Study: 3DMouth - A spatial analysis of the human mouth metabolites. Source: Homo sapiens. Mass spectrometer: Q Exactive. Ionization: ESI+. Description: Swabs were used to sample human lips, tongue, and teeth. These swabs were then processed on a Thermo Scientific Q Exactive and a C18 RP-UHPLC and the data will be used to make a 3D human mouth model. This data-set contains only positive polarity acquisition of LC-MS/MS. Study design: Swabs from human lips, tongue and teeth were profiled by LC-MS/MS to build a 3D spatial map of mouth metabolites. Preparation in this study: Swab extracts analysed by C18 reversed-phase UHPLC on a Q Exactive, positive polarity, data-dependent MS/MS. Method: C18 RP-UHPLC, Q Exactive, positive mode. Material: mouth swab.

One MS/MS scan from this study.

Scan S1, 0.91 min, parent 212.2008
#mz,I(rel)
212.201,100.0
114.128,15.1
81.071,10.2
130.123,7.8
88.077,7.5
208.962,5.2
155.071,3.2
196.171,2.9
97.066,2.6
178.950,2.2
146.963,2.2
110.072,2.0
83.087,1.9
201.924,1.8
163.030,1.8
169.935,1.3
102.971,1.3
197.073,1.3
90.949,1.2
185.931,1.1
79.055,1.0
Likely formula C13H25NO ([M+H]+, ion C13H26NO+). A better scan would help confirm this.
Annotated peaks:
  212.201: precursor
  196.171: C12H22NO+ (CH4 lost)
  130.123: C7H16NO+ (C6H10 lost)
  114.128: C7H16N+ (C6H10O lost)
  97.066: C6H9O+
  88.077: C4H10NO+
  83.087: C6H11+
  81.071: C6H9+
  79.055: C6H7+
